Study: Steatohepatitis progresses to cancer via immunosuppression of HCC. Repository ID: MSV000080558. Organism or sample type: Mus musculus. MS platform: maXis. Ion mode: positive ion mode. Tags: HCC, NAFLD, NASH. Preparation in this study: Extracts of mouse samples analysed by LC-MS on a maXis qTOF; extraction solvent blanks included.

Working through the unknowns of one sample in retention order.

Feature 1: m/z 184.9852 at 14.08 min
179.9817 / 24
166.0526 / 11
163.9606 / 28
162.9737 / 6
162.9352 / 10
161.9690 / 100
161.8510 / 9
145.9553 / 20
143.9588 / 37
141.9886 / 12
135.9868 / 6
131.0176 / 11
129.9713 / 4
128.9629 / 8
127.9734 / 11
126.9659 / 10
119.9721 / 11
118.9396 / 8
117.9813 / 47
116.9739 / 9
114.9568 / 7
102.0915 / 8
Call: Likely inorganic or metal-containing ion.

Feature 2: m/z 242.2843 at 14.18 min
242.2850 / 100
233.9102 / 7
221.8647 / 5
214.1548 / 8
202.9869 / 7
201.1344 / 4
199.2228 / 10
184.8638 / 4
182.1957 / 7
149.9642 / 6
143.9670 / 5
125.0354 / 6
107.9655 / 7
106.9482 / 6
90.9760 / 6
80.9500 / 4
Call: Tentative composition C16H36N+.

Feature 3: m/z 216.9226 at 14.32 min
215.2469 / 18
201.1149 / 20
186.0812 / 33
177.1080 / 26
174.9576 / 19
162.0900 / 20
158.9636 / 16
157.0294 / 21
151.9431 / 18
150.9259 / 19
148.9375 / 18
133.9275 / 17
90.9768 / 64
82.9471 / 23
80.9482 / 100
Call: Likely inorganic or metal-containing ion.

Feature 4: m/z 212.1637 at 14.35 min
212.1629 / 100 (precursor)
171.0778 / 7
131.0880 / 11
130.1141 / 5
130.0861 / 46 (C6H12NO2+)
130.0644 / 9
125.1076 / 9
88.0388 / 10 (C3H6NO2+)
Call: C12H22NO2+; most likely C12H21NO2 as [M+H]+. No structure assigned. A better scan would help confirm this.
Ranked candidates for C12H21NO2 [M+H]+: 0.12 1-(cyclohexylamino)cyclopentane-1-carboxylic acid, O=C(O)C1(NC2CCCCC2)CCCC1; 0.03 cyclohexyl piperidine-2-carboxylate, O=C(OC1CCCCC1)C1CCCCN1; 0.03 cyclohexyl piperidine-1-carboxylate, O=C(OC1CCCCC1)N1CCCCC1; 0.82 other

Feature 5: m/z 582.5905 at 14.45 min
580.3994 / 3
562.4819 / 3
539.5382 / 12
538.5397 / 29
537.5349 / 100 (C34H69N2O2+)
519.5230 / 3
515.8807 / 4
510.5563 / 3
432.2410 / 3
421.3652 / 3
416.0214 / 4
408.1607 / 4
355.0150 / 3
328.3416 / 3
311.3046 / 4 (C19H39N2O+)
300.3120 / 4
299.3026 / 42
283.2815 / 35
282.2794 / 84 (C18H36NO+)
282.1396 / 7
281.2947 / 21 (C18H37N2+)
271.2814 / 4
254.2492 / 7
249.9371 / 4
230.0728 / 3
192.9122 / 3
101.0714 / 3
95.1180 / 4
Call: Tentatively N-[2-(hexadecanoylamino)ethyl]octadecanamide, CCCCCCCCCCCCCCCCCC(=O)NCCNC(=O)CCCCCCCCCCCCCCC or a related isomer (C36H72N2O2, [M+NH4]+).
Ranked candidates for C36H72N2O2 [M+NH4]+: 0.67 N-[2-(hexadecanoylamino)ethyl]octadecanamide, CCCCCCCCCCCCCCCCCC(=O)NCCNC(=O)CCCCCCCCCCCCCCC; 0.33 other

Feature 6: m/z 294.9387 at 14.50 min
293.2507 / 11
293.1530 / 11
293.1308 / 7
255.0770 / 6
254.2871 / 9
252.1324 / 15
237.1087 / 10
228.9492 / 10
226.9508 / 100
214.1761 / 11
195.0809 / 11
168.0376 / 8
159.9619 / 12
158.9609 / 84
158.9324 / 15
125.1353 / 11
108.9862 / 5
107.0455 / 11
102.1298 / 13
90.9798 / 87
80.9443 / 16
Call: Likely inorganic or metal-containing ion.

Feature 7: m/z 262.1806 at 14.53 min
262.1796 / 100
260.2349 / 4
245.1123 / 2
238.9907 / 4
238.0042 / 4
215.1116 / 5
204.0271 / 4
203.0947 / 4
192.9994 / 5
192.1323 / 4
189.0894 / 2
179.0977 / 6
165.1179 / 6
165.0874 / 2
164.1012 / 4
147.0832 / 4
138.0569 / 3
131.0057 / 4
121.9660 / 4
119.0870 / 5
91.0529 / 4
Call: Tentative composition C16H24NO2+. A better scan would help confirm this.

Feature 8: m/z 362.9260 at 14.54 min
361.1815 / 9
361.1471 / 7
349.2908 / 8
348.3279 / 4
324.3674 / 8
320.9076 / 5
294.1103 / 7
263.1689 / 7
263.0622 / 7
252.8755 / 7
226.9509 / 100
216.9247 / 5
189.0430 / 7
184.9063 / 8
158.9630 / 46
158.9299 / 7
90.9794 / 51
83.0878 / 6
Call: Likely inorganic or metal-containing ion.

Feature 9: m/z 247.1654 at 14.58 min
247.1666 / 42 (precursor)
206.1298 / 8
205.1384 / 2
202.1159 / 3
190.0189 / 2
189.1128 / 5 (C10H13N4+)
189.0935 / 4
188.1163 / 4
188.0088 / 3
164.0835 / 4
163.0970 / 3
148.0894 / 18
147.0938 / 5
138.1017 / 6 (C7H12N3+)
125.0954 / 6
124.0870 / 100 (C6H10N3+)
122.0667 / 5
118.9753 / 7
80.9451 / 5
Call: Tentative composition C12H19N6+. A better scan would help confirm this.

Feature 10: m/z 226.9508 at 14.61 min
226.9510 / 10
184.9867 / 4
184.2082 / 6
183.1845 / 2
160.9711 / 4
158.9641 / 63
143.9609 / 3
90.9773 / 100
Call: Likely inorganic or metal-containing ion.

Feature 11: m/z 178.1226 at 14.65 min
178.1230 / 100 (precursor)
162.0913 / 1 (C10H12NO+)
137.0839 / 2 (C8H11NO+•)
135.9282 / 2
133.0745 / 2
122.0714 / 2 (C8H10O+•)
121.1317 / 1
120.0507 / 2
119.0499 / 14 (C8H7O+)
91.0548 / 6 (C7H7+)
Call: C11H16NO+; most likely C11H15NO as [M+H]+. No structure assigned.

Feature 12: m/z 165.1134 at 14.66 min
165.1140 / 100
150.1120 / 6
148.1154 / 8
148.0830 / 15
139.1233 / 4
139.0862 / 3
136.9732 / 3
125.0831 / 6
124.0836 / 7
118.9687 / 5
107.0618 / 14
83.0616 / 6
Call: The ion is C8H13N4+. A better scan would help confirm this.

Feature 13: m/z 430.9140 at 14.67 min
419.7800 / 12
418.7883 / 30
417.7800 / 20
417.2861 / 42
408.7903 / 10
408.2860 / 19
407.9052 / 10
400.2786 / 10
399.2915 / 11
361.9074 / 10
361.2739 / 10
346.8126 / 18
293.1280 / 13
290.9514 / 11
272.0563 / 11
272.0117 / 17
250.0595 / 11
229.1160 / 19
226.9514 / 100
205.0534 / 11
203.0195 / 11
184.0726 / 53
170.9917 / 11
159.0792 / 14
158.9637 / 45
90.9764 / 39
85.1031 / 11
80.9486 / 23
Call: Likely inorganic or metal-containing ion. A better scan would help confirm this.

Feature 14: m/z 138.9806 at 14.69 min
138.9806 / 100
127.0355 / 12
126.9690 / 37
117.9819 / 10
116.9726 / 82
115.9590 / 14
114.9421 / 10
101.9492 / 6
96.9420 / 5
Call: Likely inorganic or metal-containing ion.

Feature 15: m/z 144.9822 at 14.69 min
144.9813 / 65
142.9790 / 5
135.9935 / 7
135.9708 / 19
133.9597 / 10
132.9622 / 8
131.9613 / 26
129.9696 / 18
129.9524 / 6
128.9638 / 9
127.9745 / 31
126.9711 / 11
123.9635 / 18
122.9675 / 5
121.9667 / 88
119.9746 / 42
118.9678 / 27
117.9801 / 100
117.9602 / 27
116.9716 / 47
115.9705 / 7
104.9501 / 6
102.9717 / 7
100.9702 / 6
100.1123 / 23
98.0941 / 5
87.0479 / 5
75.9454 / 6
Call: Likely inorganic or metal-containing ion.

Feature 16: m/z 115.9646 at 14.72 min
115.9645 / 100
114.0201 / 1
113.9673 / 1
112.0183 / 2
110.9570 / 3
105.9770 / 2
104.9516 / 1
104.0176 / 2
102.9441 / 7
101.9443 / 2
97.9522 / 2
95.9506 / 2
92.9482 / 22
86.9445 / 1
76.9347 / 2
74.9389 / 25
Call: Likely inorganic or metal-containing ion.

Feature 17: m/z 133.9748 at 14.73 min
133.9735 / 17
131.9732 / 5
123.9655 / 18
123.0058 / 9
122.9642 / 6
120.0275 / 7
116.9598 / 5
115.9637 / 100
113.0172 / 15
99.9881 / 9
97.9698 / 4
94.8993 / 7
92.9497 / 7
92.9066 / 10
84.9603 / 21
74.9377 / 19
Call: Likely inorganic or metal-containing ion.

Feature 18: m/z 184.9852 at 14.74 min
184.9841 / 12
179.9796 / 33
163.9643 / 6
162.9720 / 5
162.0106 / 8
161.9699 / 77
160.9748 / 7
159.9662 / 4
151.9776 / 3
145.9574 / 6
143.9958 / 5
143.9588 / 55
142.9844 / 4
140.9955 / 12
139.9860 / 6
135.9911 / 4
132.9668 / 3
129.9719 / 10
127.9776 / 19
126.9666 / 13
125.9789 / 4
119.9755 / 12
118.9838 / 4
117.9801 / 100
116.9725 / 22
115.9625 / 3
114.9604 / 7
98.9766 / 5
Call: Likely inorganic or metal-containing ion.

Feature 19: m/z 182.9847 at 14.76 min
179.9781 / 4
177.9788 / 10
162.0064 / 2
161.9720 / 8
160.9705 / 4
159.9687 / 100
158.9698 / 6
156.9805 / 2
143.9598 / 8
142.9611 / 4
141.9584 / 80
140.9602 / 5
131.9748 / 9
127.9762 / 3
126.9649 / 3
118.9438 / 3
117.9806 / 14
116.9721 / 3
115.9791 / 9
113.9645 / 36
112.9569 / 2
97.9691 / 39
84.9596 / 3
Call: Likely inorganic or metal-containing ion.
